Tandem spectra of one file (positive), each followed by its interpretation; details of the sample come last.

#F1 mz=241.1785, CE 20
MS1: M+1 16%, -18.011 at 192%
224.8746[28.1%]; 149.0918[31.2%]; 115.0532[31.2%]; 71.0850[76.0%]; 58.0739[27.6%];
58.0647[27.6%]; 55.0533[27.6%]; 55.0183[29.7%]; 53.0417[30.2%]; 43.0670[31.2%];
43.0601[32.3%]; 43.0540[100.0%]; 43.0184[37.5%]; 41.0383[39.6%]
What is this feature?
The ion is C14H25O3+. Much of the strong signal is not assigned to this ion. Retention 9.0 min.

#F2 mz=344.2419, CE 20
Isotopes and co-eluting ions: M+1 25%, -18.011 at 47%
344.2425[100.0%] = C18H34NO5+ (precursor); 201.1466[8.2%]; 85.0274[24.6%] = C4H5O2+; 81.0704[10.3%] = C6H9+; 71.0854[12.3%] = C5H11+;
70.0630[8.9%]; 60.0799[47.9%] = C3H10N+; 58.0727[8.0%]; 58.0646[13.1%] = C3H8N+; 57.0696[69.5%] = C4H9+;
53.0024[7.7%] = C3HO+; 44.0490[8.8%] = C2H6N+; 43.0543[42.9%] = C3H7+; 41.0386[21.5%] = C3H5+
Annotation?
Tentative composition C18H34NO5+. Retention 9.1 min.

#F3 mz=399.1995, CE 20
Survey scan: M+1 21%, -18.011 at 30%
223.1675[42.6%] = C14H23O2+; 206.1544[20.2%]; 205.1585[31.4%] = C14H21O+; 204.0742[20.2%]; 119.0852[41.7%] = C9H11+;
93.0678[29.5%]; 85.0279[18.9%] = C4H5O2+; 71.0850[26.9%] = C5H11+; 67.0537[24.7%] = C5H7+; 55.0541[26.0%] = C4H7+;
45.0332[28.5%] = C2H5O+; 43.0544[100.0%] = C3H7+; 41.0432[25.6%]; 41.0383[66.4%] = C3H5+
Annotation?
Tentative composition C20H31O8+. Retention 9.0 min.

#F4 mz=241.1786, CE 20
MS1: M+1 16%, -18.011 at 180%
165.0909[8.2%]; 140.0391[8.3%]; 126.0537[7.4%]; 79.0529[11.7%] = C6H7+; 71.0853[10.7%] = C5H11+;
71.0487[9.6%] = C4H7O+; 69.0693[9.0%] = C5H9+; 57.0694[9.6%] = C4H9+; 55.0558[9.0%]; 55.0178[13.7%] = C3H3O+;
46.0368[7.7%]; 45.0332[11.2%] = C2H5O+; 43.0541[100.0%] = C3H7+; 41.0385[27.9%] = C3H5+
Annotation?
Tentative composition C14H25O3+. Retention 9.1 min.

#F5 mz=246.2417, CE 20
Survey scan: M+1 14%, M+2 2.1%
246.2416[100.0%] = C14H32NO2+ (precursor); 228.2322[33.0%] = C14H30NO+; 200.1072[10.6%]; 171.1160[9.6%]; 141.0677[8.5%];
88.0739[16.7%]; 71.0846[8.9%] = C5H11+; 59.0483[7.6%] = C3H7O+; 57.0697[30.4%] = C4H9+; 45.0555[7.5%];
44.0497[29.0%] = C2H6N+; 43.0544[69.9%] = C3H7+; 42.0338[32.8%] = C2H4N+; 41.0385[44.4%] = C3H5+
What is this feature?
Ion C14H32NO2+, likely [M+H]+ of C14H31NO2; structure open. Retention 9.1 min.
Chance of each structure for C14H31NO2 [M+H]+: 2-[decyl(2-hydroxyethyl)amino]ethanol, CCCCCCCCCCN(CCO)CCO: 0.10; not listed: 0.90

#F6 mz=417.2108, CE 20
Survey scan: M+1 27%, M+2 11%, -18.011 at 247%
223.1682[45.9%] = C14H23O2+; 205.1586[29.2%] = C14H21O+; 177.1624[21.0%] = C13H21+; 139.1103[37.8%] = C9H15O+; 131.0837[20.6%];
121.1006[33.9%] = C9H13+; 113.0953[17.7%] = C7H13O+; 71.0873[17.0%]; 58.0723[17.0%]; 57.0684[24.7%];
55.0533[22.6%] = C4H7+; 55.0182[18.8%] = C3H3O+; 43.0539[100.0%] = C3H7+; 43.0171[18.1%] = C2H3O+
Best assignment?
Tentative composition C20H33O9+. This scan alone may not settle the call. Retention 9.1 min.

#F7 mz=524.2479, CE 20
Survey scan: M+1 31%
464.1906[11.5%] = C23H30NO9+; 388.1544[7.4%]; 349.2196[30.8%]; 348.2153[100.0%] = C20H30NO4+; 345.1370[7.4%];
229.1220[7.5%] = C15H17O2+; 203.1037[7.8%]; 203.0694[13.0%] = C12H11O3+; 137.0591[7.3%] = C8H9O2+; 129.0536[7.7%] = C6H9O3+;
123.0439[26.1%] = C7H7O2+; 102.0891[17.0%]; 84.0809[10.2%] = C5H10N+; 55.0540[11.0%] = C4H7+
Identity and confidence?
Tentative composition C26H38NO10+. This scan alone may not settle the call. Retention 9.1 min.

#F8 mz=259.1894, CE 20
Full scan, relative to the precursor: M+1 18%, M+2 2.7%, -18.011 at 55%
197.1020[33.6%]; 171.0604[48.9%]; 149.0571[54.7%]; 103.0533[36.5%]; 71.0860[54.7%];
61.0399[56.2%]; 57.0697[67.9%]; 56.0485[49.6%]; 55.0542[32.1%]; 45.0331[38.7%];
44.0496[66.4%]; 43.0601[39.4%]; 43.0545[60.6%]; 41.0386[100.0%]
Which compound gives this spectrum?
Tentative composition C14H27O4+. Much of the strong signal is not assigned to this ion. Retention 9.0 min.

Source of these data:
Species: Homo sapiens
MS platform: Bruker TIMS tof MS
Sample metadata: extract: FASP residue (concentrate); material: urine; chromatography: Reversed phase; Bruker Intensity Solo 1.8 C18-2 (2.1 × 100 mm 1.8 μm 90 Å)
Project: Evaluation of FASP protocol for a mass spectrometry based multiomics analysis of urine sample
